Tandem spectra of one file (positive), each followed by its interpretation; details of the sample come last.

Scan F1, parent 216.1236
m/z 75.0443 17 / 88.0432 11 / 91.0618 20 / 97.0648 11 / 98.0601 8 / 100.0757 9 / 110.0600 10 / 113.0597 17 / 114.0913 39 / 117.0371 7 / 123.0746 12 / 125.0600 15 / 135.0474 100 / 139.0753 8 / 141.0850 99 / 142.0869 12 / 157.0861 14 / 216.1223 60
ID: Tentative composition C10H18NO4+. This scan alone may not settle the call. It comes off at 2.8 min.

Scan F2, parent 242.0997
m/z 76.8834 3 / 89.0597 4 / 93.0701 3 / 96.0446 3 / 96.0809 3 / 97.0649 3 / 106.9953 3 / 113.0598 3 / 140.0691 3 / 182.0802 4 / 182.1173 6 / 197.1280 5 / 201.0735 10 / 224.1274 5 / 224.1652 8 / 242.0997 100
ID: Tentative composition C9H17NNaO5+. This scan alone may not settle the call. Estimated probability 0.80. It comes off at 1.7 min.
Peak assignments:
m/z 89.0597 C4H9O2+
m/z 93.0701 C7H9+
m/z 96.0446 C5H6NO+
m/z 96.0809 C6H10N+
m/z 97.0649 C6H9O+
m/z 113.0598 C6H9O2+
m/z 140.0691 C5H11NNaO2+
m/z 182.0802 C9H12NO3+
m/z 201.0735 C7H14NaO5+
m/z 242.0997 C9H17NNaO5+ precursor

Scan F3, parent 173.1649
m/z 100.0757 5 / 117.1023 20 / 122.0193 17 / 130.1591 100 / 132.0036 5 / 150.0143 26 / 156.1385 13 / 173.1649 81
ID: [M+H]+ of C9H20N2O; best candidate, uncertain: 1,1-dibutylurea, CCCCN(CCCC)C(N)=O. Class: Organic carbonic acids and derivatives. Estimated probability 0.53. It comes off at 7.2 min.
Ranked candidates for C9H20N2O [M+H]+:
1,1-dibutylurea, CCCCN(CCCC)C(N)=O 0.53
none of these 0.47
Peak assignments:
m/z 100.0757 C5H10NO+
m/z 117.1023 C5H13N2O+
m/z 130.1591 C8H20N+
m/z 156.1385 C9H18NO+
m/z 173.1649 C9H21N2O+ precursor

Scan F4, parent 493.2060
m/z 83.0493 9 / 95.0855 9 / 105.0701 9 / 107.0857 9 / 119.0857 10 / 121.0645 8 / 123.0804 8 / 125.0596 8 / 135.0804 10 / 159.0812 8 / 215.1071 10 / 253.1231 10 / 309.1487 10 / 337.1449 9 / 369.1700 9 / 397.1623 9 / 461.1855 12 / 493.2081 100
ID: Tentative composition C25H33O10+. This scan alone may not settle the call. Estimated probability 0.75. It comes off at 7.2 min.
Peak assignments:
m/z 83.0493 C5H7O+
m/z 95.0855 C7H11+
m/z 105.0701 C8H9+
m/z 107.0857 C8H11+
m/z 119.0857 C9H11+
m/z 121.0645 C8H9O+
m/z 123.0804 C8H11O+
m/z 125.0596 C7H9O2+
m/z 135.0804 C9H11O+
m/z 159.0812 C11H11O+
m/z 215.1071 C14H15O2+
m/z 253.1231 C17H17O2+
m/z 309.1487 C20H21O3+
m/z 369.1700 C22H25O5+
m/z 493.2081 C25H33O10+ precursor

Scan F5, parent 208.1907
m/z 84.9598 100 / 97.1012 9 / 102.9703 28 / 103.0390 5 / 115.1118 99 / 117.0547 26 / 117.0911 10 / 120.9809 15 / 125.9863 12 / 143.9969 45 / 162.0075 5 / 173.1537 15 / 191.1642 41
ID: Likely formula C10H22O3 ([M+NH4]+, ion C10H26NO3+). Some main peaks are unassigned, so the spectrum may be mixed. It comes off at 6.9 min.

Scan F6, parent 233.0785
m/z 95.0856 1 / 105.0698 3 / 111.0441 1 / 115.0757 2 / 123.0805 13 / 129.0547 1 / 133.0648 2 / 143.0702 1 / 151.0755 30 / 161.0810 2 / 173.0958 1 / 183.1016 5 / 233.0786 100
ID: Tentative composition C11H14NaO4+. Estimated probability 0.50. It comes off at 5.7 min.
Peak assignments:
m/z 95.0856 C7H11+
m/z 105.0698 C8H9+
m/z 111.0441 C6H7O2+
m/z 115.0757 C6H11O2+
m/z 123.0805 C8H11O+
m/z 129.0547 C6H9O3+
m/z 133.0648 C9H9O+
m/z 143.0702 C7H11O3+
m/z 151.0755 C9H11O2+
m/z 161.0810 C7H13O4+
m/z 233.0786 C11H14NaO4+ precursor

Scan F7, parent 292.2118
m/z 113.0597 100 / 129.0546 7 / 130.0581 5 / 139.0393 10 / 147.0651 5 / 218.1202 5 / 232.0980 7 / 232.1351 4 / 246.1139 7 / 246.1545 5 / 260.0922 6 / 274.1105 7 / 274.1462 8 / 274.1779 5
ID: Likely formula C14H26O5 ([M+NH4]+, ion C14H30NO5+). Estimated probability 0.90. It comes off at 5.9 min.
Peak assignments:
m/z 113.0597 C6H9O2+
m/z 129.0546 C6H9O3+
m/z 139.0393 C7H7O3+
m/z 147.0651 C6H11O4+

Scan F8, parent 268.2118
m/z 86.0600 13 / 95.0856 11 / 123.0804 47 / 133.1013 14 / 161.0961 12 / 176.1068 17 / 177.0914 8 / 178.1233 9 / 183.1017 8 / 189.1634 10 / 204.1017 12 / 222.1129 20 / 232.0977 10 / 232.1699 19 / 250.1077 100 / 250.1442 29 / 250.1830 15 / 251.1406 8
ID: Formula: undetermined. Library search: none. It comes off at 3.8 min.

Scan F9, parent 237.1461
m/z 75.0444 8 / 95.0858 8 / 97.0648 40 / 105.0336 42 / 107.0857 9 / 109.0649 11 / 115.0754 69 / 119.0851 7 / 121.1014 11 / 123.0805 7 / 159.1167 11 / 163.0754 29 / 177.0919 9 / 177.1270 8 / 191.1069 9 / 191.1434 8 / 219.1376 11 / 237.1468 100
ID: Likely formula C12H22O3 ([M+Na]+, ion C12H22NaO3+). Another ion of the same compound would help confirm this. Estimated probability 0.80. It comes off at 8.0 min.
Peak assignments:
m/z 75.0444 C3H7O2+
m/z 95.0858 C7H11+
m/z 97.0648 C6H9O+
m/z 107.0857 C8H11+
m/z 109.0649 C7H9O+
m/z 115.0754 C6H11O2+
m/z 119.0851 C9H11+
m/z 121.1014 C9H13+
m/z 123.0805 C8H11O+
m/z 159.1167 C12H15+
m/z 177.1270 C12H17O+
m/z 237.1468 C12H22NaO3+ precursor

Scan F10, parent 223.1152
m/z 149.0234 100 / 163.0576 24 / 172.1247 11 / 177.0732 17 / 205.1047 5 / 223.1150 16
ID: Ion formula C13H19OS+; adduct and structure open. This scan alone may not settle the call. Some main peaks are unassigned, so the spectrum may be mixed. It comes off at 7.9 min.

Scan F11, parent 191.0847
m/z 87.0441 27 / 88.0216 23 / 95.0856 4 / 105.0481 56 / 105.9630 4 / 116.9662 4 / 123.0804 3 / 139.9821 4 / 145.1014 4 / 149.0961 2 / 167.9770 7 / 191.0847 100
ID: Likely formula C7H14N2O2S ([M+H]+, ion C7H15N2O2S+). Class: Carboxylic acids and derivatives. Estimated probability 0.85. It comes off at 1.7 min.
Peak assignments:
m/z 87.0441 C4H7O2+
m/z 88.0216 C3H6NS+
m/z 95.0856 C7H11+
m/z 105.0481 C3H9N2S+
m/z 191.0847 C7H15N2O2S+ precursor

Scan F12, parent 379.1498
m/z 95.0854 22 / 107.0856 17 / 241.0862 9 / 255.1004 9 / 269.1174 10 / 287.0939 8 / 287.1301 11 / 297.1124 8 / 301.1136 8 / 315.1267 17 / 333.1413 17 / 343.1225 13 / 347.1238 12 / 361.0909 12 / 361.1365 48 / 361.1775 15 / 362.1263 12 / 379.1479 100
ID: Tentative composition C18H23N2O7+. This scan alone may not settle the call. It comes off at 3.2 min.

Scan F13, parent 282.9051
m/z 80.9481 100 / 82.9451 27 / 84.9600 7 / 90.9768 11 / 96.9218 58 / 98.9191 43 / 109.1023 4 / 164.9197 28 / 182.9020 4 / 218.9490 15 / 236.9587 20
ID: Reads as inorganic or metal-containing ion. Estimated probability 0.80. It comes off at 0.6 min.

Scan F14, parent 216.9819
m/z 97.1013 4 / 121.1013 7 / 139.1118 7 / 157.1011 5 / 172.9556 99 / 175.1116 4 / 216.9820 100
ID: Tentative composition C9H7Cl2O2+. Estimated probability 0.72. It comes off at 8.0 min.
Peak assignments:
m/z 172.9556 C7H3Cl2O+
m/z 216.9820 C9H7Cl2O2+ precursor

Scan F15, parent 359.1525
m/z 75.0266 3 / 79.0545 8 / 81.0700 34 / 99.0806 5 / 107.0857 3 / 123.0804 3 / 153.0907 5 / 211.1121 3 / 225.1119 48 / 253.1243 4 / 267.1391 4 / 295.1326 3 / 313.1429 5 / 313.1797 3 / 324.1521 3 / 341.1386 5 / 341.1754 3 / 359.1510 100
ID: Low-mass fragments fit 123.0804 C8H11O+, 107.0857 C8H11+, 99.0806 C6H11O+, 81.0700 C6H9+, 79.0545 C6H7+. Candidate ion formulas, none certain: C17H27O6S+, score 0.17. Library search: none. It comes off at 5.9 min.

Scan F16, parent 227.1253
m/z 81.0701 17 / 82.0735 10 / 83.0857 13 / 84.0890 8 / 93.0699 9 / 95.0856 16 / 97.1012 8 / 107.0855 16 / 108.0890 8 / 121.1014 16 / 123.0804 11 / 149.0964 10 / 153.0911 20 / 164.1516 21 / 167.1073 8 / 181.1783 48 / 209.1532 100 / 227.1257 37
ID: Likely formula C10H20O4 ([M+Na]+, ion C10H20NaO4+). It comes off at 7.4 min.

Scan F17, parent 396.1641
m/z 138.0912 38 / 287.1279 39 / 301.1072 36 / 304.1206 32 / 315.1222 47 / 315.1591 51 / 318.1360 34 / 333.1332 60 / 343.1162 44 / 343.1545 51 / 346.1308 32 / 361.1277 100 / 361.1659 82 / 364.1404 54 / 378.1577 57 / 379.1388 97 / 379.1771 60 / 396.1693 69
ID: Neutral losses: NH3 to 379.1388, H2O + NH3 to 361.1277. Low-mass fragments fit 138.0912 C8H12NO+. Formula: undetermined. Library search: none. It comes off at 5.1 min.

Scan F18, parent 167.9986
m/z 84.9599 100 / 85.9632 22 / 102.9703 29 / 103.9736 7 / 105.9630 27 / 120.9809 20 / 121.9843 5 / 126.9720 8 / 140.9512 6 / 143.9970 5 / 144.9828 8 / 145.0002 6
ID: Reads as inorganic or metal-containing ion. Estimated probability 0.80. It comes off at 0.6 min.

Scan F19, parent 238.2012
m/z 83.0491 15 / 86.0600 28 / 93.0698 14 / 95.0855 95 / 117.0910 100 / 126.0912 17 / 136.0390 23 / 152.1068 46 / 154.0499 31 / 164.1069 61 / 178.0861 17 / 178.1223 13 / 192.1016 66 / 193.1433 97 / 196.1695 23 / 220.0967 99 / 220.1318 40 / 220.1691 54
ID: Tentative composition C11H28NO4+. This scan alone may not settle the call. It comes off at 3.4 min.

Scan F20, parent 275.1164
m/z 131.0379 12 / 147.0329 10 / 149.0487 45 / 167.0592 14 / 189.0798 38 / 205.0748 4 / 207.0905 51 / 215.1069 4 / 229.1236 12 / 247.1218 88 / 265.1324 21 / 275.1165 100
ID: Likely calcium adduct ion: CaC12H22NO2Na+. Estimated probability 0.63. It comes off at 6.9 min.

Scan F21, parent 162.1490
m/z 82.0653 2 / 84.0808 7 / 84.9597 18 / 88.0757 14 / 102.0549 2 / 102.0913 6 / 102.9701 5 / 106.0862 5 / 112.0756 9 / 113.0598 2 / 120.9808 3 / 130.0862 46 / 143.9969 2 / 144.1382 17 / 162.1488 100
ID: Likely formula C8H19NO2 ([M+H]+, ion C8H20NO2+). It comes off at 0.9 min.

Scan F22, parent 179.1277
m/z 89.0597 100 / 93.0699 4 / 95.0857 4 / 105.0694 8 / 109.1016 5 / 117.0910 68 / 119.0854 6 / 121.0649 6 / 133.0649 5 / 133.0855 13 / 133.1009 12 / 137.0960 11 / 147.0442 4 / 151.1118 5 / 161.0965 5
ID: Tentatively 2-[2-(2-Ethoxyethoxy)ethoxy]ethanol, CCOCCOCCOCCO or a related isomer (C8H18O4, [M+H]+). Class: Organooxygen compounds. Estimated probability 0.56. It comes off at 3.0 min.
Ranked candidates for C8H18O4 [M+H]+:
2-[2-(2-Ethoxyethoxy)ethoxy]ethanol, CCOCCOCCOCCO 0.27
none of these 0.73
Peak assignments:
m/z 89.0597 C4H9O2+
m/z 93.0699 C7H9+
m/z 95.0857 C7H11+
m/z 117.0910 C6H13O2+
m/z 133.0855 C6H13O3+

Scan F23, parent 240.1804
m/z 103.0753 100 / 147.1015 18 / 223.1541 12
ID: Likely Tetraglyme, COCCOCCOCCOCCOC (C10H22O5, [M+NH4]+). Class: Organooxygen compounds. Estimated probability 0.87. It comes off at 3.8 min.
Ranked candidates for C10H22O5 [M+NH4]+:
Tetraglyme, COCCOCCOCCOCCOC 0.87
none of these 0.13
Peak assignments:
m/z 103.0753 C5H11O2+ (*CCOCCOC)
m/z 147.1015 C7H15O3+ (*CCOCCOCCOC)
m/z 223.1541 C10H23O5+

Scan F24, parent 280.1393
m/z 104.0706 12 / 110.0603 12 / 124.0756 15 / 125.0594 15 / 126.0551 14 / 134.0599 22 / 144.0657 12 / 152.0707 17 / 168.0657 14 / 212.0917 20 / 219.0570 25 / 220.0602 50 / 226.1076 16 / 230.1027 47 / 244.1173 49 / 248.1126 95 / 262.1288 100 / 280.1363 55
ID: Likely formula C11H21NO7 ([M+H]+, ion C11H22NO7+). Estimated probability 0.86. It comes off at 0.9 min.
Peak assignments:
m/z 104.0706 C4H10NO2+
m/z 110.0603 C6H8NO+
m/z 124.0756 C7H10NO+
m/z 125.0594 C7H9O2+
m/z 126.0551 C6H8NO2+
m/z 134.0599 C8H8NO+
m/z 144.0657 C6H10NO3+
m/z 152.0707 C8H10NO2+
m/z 168.0657 C8H10NO3+
m/z 212.0917 C10H14NO4+
m/z 226.1076 C11H16NO4+
m/z 230.1027 C10H16NO5+
m/z 244.1173 C11H18NO5+
m/z 248.1126 C10H18NO6+
m/z 262.1288 C11H20NO6+
m/z 280.1363 C11H22NO7+ precursor

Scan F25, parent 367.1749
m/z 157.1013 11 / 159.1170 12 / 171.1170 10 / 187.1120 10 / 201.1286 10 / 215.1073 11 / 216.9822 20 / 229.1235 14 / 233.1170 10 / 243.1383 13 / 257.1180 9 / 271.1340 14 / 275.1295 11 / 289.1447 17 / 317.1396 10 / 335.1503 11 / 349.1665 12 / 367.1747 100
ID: Ion formula C19H27O7+; adduct and structure open. It comes off at 7.9 min.

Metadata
Source given for the study: environmental samples
Instrument: Q Exactive
Sample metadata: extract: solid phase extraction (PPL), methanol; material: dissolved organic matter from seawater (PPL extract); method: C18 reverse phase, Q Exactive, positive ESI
Dataset: Lab ETNP 2017 and 2018
Tags: DOM, marine metabolomes
Repository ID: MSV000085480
